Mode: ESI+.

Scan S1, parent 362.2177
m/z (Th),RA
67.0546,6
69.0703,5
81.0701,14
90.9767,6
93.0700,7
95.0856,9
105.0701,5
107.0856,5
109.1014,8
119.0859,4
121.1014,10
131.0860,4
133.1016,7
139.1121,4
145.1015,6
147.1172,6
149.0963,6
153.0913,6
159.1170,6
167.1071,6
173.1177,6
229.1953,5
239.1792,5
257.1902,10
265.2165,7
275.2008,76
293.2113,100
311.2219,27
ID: Best ion formula, uncertain: C17H32NO7+. The call may need more than this one scan. Much of the strong signal is not assigned to this ion. Eluted at 225 s.

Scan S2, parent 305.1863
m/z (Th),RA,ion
55.0547,3,
81.0701,4,C6H9+
90.9768,7,
95.0856,4,C7H11+
126.0916,8,C7H12NO+
138.0918,6,C8H12NO+
180.1022,100,C10H14NO2+
181.1057,13,
182.1184,7,C10H16NO2+
266.1732,4,
ID: Best ion formula, uncertain: C17H25N2O3+. May be an in-source fragment. (p = 0.87). Eluted at 229 s.

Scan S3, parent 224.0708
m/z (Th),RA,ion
196.0762,100,C13H10NO+
197.0796,15,
224.0707,18,precursor
ID: C14H10NO2+; most likely C14H9NO2 as [M+H]+. No structure assigned. (p = 0.88). Eluted at 226 s.
Ranked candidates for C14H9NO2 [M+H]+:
6% 1-Phenylisatin, O=C1C(=O)N(c2ccccc2)c2ccccc21
4% 8-methylbenzo[h]quinoline-5,6-dione, Cc1ccc2c(c1)C(=O)C(=O)c1cccnc1-2
90% other

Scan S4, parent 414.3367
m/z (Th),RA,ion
81.0338,5,C5H5O+
81.0701,12,C6H9+
84.0811,9,C5H10N+
86.0965,5,C5H12N+
93.0699,7,C7H9+
95.0858,10,C7H11+
107.0856,7,C8H11+
108.0810,5,C7H10N+
109.0647,5,C7H9O+
109.1014,6,C8H13+
111.0443,5,C6H7O2+
112.0759,35,C6H10NO+
119.0857,7,C9H11+
121.1018,6,C9H13+
123.0445,5,C7H7O2+
133.1015,6,C10H13+
150.0916,6,C9H12NO+
151.1122,5,C10H15O+
161.1325,5,C12H17+
168.1021,33,C9H14NO2+
180.1026,5,C10H14NO2+
189.0922,5,C12H13O2+
198.0880,5,
219.1742,7,C15H23O+
290.1024,6,
290.1391,18,
293.1867,8,
414.3372,100,precursor
ID: Best ion formula, uncertain: C27H44NO2+. (p = 0.52). Eluted at 218 s.

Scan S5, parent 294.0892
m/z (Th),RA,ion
79.0546,6,C6H7+
81.0701,11,C6H9+
83.0857,7,C6H11+
90.9767,14,
91.0543,6,C7H7+
91.8886,6,
95.0856,8,C7H11+
105.0701,6,C8H9+
108.0808,7,C7H10N+
121.1013,8,C9H13+
133.1018,6,C10H13+
135.1170,6,C10H15+
149.0156,18,C9H6Cl+
151.0126,5,
151.1121,8,C10H15O+
157.0497,21,
158.9640,6,
168.1023,16,C9H14NO2+
184.0760,9,C12H10NO+
213.0791,16,C13H11NO2+•
220.0525,100,C12H11ClNO+
221.0557,12,
222.0495,21,
230.0815,8,C13H12NO3+
248.0475,23,C13H11ClNO2+
250.0443,6,
277.2163,10,
294.0892,32,precursor
ID: Best ion formula, uncertain: C15H17ClNO3+. (p = 0.59). Eluted at 223 s.

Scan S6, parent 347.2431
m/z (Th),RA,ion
67.0546,18,C5H7+
81.0701,25,C6H9+
91.0543,11,C7H7+
93.0699,13,C7H9+
95.0856,26,C7H11+
107.0857,17,C8H11+
109.1014,22,C8H13+
119.0858,10,C9H11+
121.1014,22,C9H13+
131.0858,10,C10H11+
133.1015,20,C10H13+
135.1173,11,C10H15+
145.1014,11,C11H13+
147.1172,14,C11H15+
149.0963,10,C10H13O+
153.0913,18,C9H13O2+
159.1169,9,C12H15+
167.1069,12,C10H15O2+
173.1327,9,C13H17+
224.1282,33,
239.1791,10,
257.1899,14,C18H25O+
265.2160,11,C17H29O2+
275.2007,88,C18H27O2+
276.2040,19,
293.2112,100,C18H29O3+
294.2146,22,
311.2215,8,C18H31O4+
ID: C18H35O6+; most likely C18H34O6 as [M+H]+. No structure assigned. Likely class: Fatty Acyls. (p = 0.99). Eluted at 226 s.
Ranked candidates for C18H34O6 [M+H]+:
30% Phloionic acid, O=C(O)CCCCCCCC(O)C(O)CCCCCCCC(=O)O
70% other

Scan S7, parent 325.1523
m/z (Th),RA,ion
67.0546,5,C5H7+
69.0702,6,C5H9+
81.0701,15,C6H9+
83.0857,10,C6H11+
93.0700,7,C7H9+
95.0857,15,C7H11+
107.0857,11,C8H11+
109.1012,6,C8H13+
111.0807,7,C7H11O+
119.0858,10,C9H11+
121.1015,9,C9H13+
123.0807,10,C8H11O+
125.0963,5,C8H13O+
127.0757,4,C7H11O2+
133.1015,7,C10H13+
145.1021,5,C11H13+
233.1668,5,
261.1854,6,
273.1852,8,
284.7554,5,
290.2118,9,
291.1954,7,
308.2220,22,
325.1513,100,precursor
ID: C17H22N2NaO3+; most likely C17H22N2O3 as [M+Na]+. No structure assigned. This ion alone may not settle the call. (p = 0.91). Eluted at 241 s.

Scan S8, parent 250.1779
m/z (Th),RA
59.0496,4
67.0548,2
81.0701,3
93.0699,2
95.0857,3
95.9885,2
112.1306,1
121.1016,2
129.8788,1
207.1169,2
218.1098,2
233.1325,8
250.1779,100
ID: Ion formula C13H25NNaO2+; adduct and structure open. This ion alone may not settle the call. Eluted at 240 s.

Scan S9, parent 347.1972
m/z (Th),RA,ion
67.0546,9,C5H7+
81.0701,17,C6H9+
93.0699,9,C7H9+
95.0857,12,C7H11+
97.0649,7,C6H9O+
109.1015,8,C8H13+
119.0859,8,C9H11+
121.1016,12,C9H13+
135.1173,8,C10H15+
145.1017,8,C11H13+
147.1171,8,C11H15+
149.0963,7,C10H13O+
151.1120,7,C10H15O+
159.1170,7,C12H15+
161.1325,6,C12H17+
196.0976,11,C10H14NO3+
224.1283,58,C12H18NO3+
243.1494,6,C15H19N2O+
245.1289,11,C14H17N2O2+
257.1650,100,C16H21N2O+
258.1688,15,
275.2004,30,C18H27O2+
277.2165,13,
293.2116,17,
295.2269,8,
301.1548,35,C17H21N2O3+
302.1608,9,
347.1975,60,precursor
ID: C19H27N2O4+; most likely C19H26N2O4 as [M+H]+. No structure assigned. A better scan would help confirm this. (p = 0.75). Eluted at 221 s.

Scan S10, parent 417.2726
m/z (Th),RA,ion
71.0861,5,C5H11+
81.0702,9,C6H9+
85.0651,8,C5H9O+
85.1017,5,C6H13+
91.0546,8,C7H7+
95.0495,7,C6H7O+
95.0858,11,C7H11+
97.0653,9,C6H9O+
99.0806,5,C6H11O+
109.1016,8,C8H13+
111.0444,8,C6H7O2+
112.1126,6,C7H14N+
121.1017,7,C9H13+
127.8864,5,
129.0553,10,C6H9O3+
133.1021,6,C10H13+
145.1017,7,C11H13+
147.0658,5,C6H11O4+
171.1176,6,C13H15+
259.1816,11,C16H23N2O+
286.2634,5,
290.7212,5,
300.2909,5,
307.3768,5,
337.0477,10,
338.9478,5,
385.0885,5,
417.2726,100,precursor
ID: Best ion formula, uncertain: C22H38N2NaO4+. A better scan would help confirm this. (p = 0.77). Eluted at 231 s.

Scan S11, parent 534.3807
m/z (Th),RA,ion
70.0656,34,C4H8N+
81.0337,9,C5H5O+
81.0701,11,C6H9+
91.8898,12,
95.0854,12,C7H11+
100.0758,21,C5H10NO+
107.0856,10,C8H11+
121.0650,33,C8H9O+
121.1016,16,C9H13+
147.0807,15,C10H11O+
147.1174,18,C11H15+
161.0964,14,C11H13O+
161.1327,26,C12H17+
164.1069,10,C10H14NO+
165.0916,15,C10H13O2+
173.1329,12,C13H17+
255.2108,13,C19H27+
281.2267,34,C21H29+
299.2367,56,C21H31O+
300.2401,19,
317.2470,20,
427.3207,25,C28H43O3+
428.3249,16,
456.3484,28,C29H46NO3+
457.3508,10,
474.3582,100,C29H48NO4+
475.3614,35,
534.3814,53,precursor
ID: Best ion formula, uncertain: C31H52NO6+. A better scan would help confirm this. (p = 0.71). Eluted at 225 s.

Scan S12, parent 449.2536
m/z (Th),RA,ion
81.0338,18,C5H5O+
81.0701,24,C6H9+
91.8894,10,
95.0856,15,C7H11+
107.0856,15,C8H11+
109.1014,17,C8H13+
121.1015,14,C9H13+
143.0859,12,C11H11+
155.0859,21,C12H11+
157.1013,35,C12H13+
159.1169,26,C12H15+
169.1014,12,C13H13+
183.1173,100,C14H15+
184.1210,12,
185.1331,23,C14H17+
195.1177,13,C15H15+
195.1385,15,C12H19O2+
199.1485,14,C15H19+
203.1072,26,C13H15O2+
209.1330,54,C16H17+
210.1365,14,
223.1481,12,C17H19+
227.1432,19,C16H19O+
233.1324,44,C18H17+
234.1361,14,
251.1433,62,
269.1536,52,C18H21O2+
287.1644,13,C18H23O3+
ID: [M+H]+ of C25H36O7; a weak lead is CCC(C)(C)C(=O)OC1CC(C(=O)O)C=C2C=CC(C)C(CCC3CC(O)CC(=O)O3)C21 or something close to it. (p = 0.51). Eluted at 240 s.
Ranked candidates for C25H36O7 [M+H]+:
26% CCC(C)(C)C(=O)OC1CC(C(=O)O)C=C2C=CC(C)C(CCC3CC(O)CC(=O)O3)C21
5% CCC(C)(C)C(=O)OC1(C(=O)O)CC=CC2=CCC(C)C(CCC3CC(O)CC(=O)O3)C21
69% other

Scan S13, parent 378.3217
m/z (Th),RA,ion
67.0546,21,C5H7+
69.0702,15,C5H9+
71.0493,9,C4H7O+
72.0811,29,
81.0337,8,C5H5O+
81.0700,35,C6H9+
95.0857,41,C7H11+
105.0701,9,C8H9+
107.0856,11,C8H11+
109.1014,15,C8H13+
121.1015,9,C9H13+
123.1171,14,C9H15+
125.0966,12,C8H13O+
130.0656,21,
137.1332,8,C10H17+
147.0806,13,C10H11O+
151.1485,8,C11H19+
151.1758,8,
161.1325,8,C12H17+
261.2213,14,C18H29O+
273.1850,8,
279.2320,100,C18H31O2+
280.2359,21,
297.2420,40,C18H33O3+
316.1049,8,
344.2591,29,
361.2851,48,
362.2888,14,
ID: Best ion formula, uncertain: C20H44NO5+. (p = 0.78). Eluted at 239 s.

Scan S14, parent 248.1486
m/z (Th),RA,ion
56.9324,5,
57.0340,14,C3H5O+
57.0704,12,C4H9+
59.0497,22,C3H7O+
61.9097,6,
63.9495,6,
72.0811,15,
78.0521,7,
79.0546,7,C6H7+
81.0700,6,C6H9+
83.0856,9,C6H11+
93.0701,6,C7H9+
97.0649,15,C6H9O+
99.0442,11,C5H7O2+
101.0598,21,C5H9O2+
106.0864,7,
109.1013,8,C8H13+
120.0809,14,
123.0809,16,C8H11O+
124.0873,100,
125.0907,13,
135.1174,7,C10H15+
145.1024,7,
166.0866,18,C9H12NO2+
224.9283,10,
230.1477,8,
ID: Best ion formula, uncertain: C11H22NO5+. A better scan would help confirm this. (p = 0.68). Eluted at 220 s.

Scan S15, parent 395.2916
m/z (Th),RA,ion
67.0546,10,C5H7+
69.0702,6,C5H9+
70.0655,100,C4H8N+
81.0701,13,C6H9+
87.0918,38,C4H11N2+
88.0759,11,C4H10NO+
91.8888,7,
93.0702,7,C7H9+
95.0857,13,C7H11+
107.0858,9,C8H11+
109.1015,10,C8H13+
133.0651,8,C9H9O+
147.0807,12,C10H11O+
151.0754,6,C9H11O2+
157.1013,7,C12H13+
161.0961,7,C11H13O+
171.1170,10,C13H15+
245.1901,9,C17H25O+
255.1749,7,
330.2429,19,C21H32NO2+
359.2696,41,C22H35N2O2+
360.2534,8,C22H34NO3+
360.2737,10,
377.2800,59,C22H37N2O3+
378.2618,10,
378.2832,14,
379.2962,6,
395.2924,34,precursor
ID: C22H39N2O4+; most likely C22H38N2O4 as [M+H]+. No structure assigned. (p = 0.81). Eluted at 231 s.

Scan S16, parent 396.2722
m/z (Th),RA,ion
70.0655,23,C4H8N+
72.0810,12,C4H10N+
79.0545,10,C6H7+
81.0336,15,C5H5O+
81.0701,13,C6H9+
93.0701,11,C7H9+
95.0855,13,C7H11+
107.0494,16,C7H7O+
107.0857,10,C8H11+
119.0860,9,C9H11+
121.1014,10,C9H13+
131.0861,8,C10H11+
143.0860,7,C11H11+
147.1171,10,C11H15+
159.1173,8,C12H15+
169.1015,14,C13H13+
171.1171,7,C13H15+
180.1025,15,C10H14NO2+
185.1332,7,C14H17+
208.0974,11,
243.1383,10,
251.1794,18,
269.1901,7,C19H25O+
325.2165,13,
345.2067,8,
378.2621,8,C20H37NNaO4+
379.2969,8,
396.2726,100,precursor
ID: Best ion formula, uncertain: C20H39NNaO5+. This ion alone may not settle the call. (p = 0.69). Eluted at 219 s.

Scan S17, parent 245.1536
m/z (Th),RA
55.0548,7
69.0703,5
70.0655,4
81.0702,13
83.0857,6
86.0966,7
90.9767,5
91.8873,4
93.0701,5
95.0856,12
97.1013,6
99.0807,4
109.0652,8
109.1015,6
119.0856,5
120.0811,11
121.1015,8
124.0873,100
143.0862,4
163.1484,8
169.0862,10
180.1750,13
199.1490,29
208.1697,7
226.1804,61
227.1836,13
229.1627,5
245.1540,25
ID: Precursor loses CH2O2 to 199.1490. Small ions: 163.1484 C12H19+, 124.0873 C6H10N3+, 121.1015 C9H13+, 119.0856 C9H11+, 109.1015 C8H13+, 109.0652 C7H9O+, 97.1013 C7H13+, 95.0856 C7H11+, 86.0966 C5H12N+, 83.0857 C6H11+, 81.0702 C6H9+, 69.0703 C5H9+, 55.0548 C4H7+. Eluted at 241 s.

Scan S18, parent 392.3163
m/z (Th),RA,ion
81.0701,21,C6H9+
93.0700,8,C7H9+
95.0856,18,C7H11+
107.0857,16,C8H11+
109.1014,20,C8H13+
119.0858,9,C9H11+
121.1015,15,C9H13+
133.1016,11,C10H13+
135.1172,20,C10H15+
147.1171,18,C11H15+
149.0236,61,C8H5O3+
149.1328,18,C11H17+
150.0270,11,
161.1326,17,C12H17+
163.1483,11,C12H19+
175.1485,12,C13H19+
195.1386,9,C12H19O2+
201.1643,9,C15H21+
215.1796,16,C16H23+
221.1539,10,C14H21O2+
247.1694,14,C16H23O2+
261.1853,10,C17H25O2+
275.2009,9,C18H27O2+
357.2791,77,C24H37O2+
358.2823,24,
374.3056,100,C24H40NO2+
375.3091,26,
392.3162,28,precursor
ID: [M+H]+ of C24H41NO3; a weak lead is CC(CCC(=O)O)C1CCC2C3C(O)CC4CC(N)CCC4(C)C3CCC12C or something close to it. Likely class: Steroids and steroid derivatives. (p = 0.51). Eluted at 234 s.
Ranked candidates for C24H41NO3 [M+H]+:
12% CC(CCC(=O)O)C1CCC2C3C(O)CC4CC(N)CCC4(C)C3CCC12C
8% CC(CCC(=O)O)C1CCC2C3CCC4CC(N)CCC4(C)C3CC(O)C12C
80% other

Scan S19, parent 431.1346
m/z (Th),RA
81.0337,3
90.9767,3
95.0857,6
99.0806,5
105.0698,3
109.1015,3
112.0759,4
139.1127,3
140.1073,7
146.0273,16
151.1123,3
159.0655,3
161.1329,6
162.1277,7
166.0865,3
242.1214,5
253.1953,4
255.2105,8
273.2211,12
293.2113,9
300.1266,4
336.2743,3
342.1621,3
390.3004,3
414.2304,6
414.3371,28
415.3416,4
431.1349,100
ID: Ion formula C20H25ClN2NaO5+; adduct and structure open. This ion alone may not settle the call. Eluted at 222 s.

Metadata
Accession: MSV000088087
